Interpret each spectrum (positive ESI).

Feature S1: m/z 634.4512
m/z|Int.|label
634.453|1000|precursor
618.434|98|
617.425|198|C33H61O10+ (NH3 lost)
572.772|98|
537.658|98|
489.383|88|C27H53O7+
425.330|93|C25H45O5+
406.266|98|
321.173|83|
320.230|86|
319.223|130|
291.230|159|C19H31O2+
255.135|90|C17H19O2+
248.212|137|
177.113|174|C8H17O4+
165.091|137|C10H13O2+
137.139|103|
123.085|100|
Result: Best ion formula, uncertain: C33H64NO10+. This scan alone may not settle the call. Estimated probability 0.90. Observed at 385 s.

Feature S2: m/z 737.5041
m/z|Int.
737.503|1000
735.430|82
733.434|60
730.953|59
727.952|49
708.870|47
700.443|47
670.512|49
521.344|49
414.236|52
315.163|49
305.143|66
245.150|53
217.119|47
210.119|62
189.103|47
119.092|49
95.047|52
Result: Composition C36H74NaO13+; not identified further. Another ion of the same compound would help confirm this. Observed at 334 s.

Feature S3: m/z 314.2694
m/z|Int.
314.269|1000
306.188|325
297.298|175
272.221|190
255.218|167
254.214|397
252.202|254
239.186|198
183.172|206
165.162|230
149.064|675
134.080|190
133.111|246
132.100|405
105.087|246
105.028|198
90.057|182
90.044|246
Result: Best ion formula, uncertain: C18H36NO3+. Observed at 417 s.

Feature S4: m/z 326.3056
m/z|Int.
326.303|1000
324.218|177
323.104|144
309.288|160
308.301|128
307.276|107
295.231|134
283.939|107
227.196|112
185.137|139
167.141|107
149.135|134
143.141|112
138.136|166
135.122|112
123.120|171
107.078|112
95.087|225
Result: Composition C20H40NO2+; not identified further. Much of the strong signal is not assigned to this ion. Observed at 417 s.

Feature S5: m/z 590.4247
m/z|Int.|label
590.427|1000|precursor
574.407|223|
573.403|586|C31H57O9+ (NH3 lost)
461.047|100|
351.236|111|C17H35O7+
335.253|167|
317.185|111|
316.189|120|C19H26NO3+
292.232|150|
291.232|440|C19H31O2+
247.210|167|
245.160|109|
192.105|109|
169.103|106|C13H13+
165.128|106|C11H17O+
147.082|97|C10H11O+
133.086|235|
121.067|114|
Result: Best ion formula, uncertain: C31H60NO9+. Estimated probability 0.73. Observed at 385 s.

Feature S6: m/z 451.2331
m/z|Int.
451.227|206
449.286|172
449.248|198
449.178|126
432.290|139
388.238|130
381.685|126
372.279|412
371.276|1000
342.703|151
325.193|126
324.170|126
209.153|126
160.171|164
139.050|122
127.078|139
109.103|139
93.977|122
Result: Mass differences fit SO3 to 371.276. Low-mass fragments fit 160.171 C9H22NO+, 109.103 C8H13+. No formula scored well. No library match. Observed at 349 s.

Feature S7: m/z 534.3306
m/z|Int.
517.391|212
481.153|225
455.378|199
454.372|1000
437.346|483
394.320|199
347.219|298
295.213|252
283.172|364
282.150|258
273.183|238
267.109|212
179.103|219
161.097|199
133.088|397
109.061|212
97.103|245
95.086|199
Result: Low-mass fragments fit 97.103 C7H13+, 95.086 C7H11+. No formula scored well. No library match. Observed at 353 s.

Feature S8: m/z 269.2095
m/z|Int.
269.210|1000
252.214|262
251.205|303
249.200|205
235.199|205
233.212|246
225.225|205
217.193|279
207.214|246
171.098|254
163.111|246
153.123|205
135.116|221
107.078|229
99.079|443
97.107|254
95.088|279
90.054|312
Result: Best ion formula, uncertain: C16H29O3+. This scan alone may not settle the call. Much of the strong signal is not assigned to this ion. Observed at 342 s.

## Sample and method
Source: Homo sapiens
Mass spectrometer: maXis
Method: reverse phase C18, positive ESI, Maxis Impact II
Time: Week 8
Material: skin swab, lower back
Clinical group: healthy
Project: Lululemon clothes study
MassIVE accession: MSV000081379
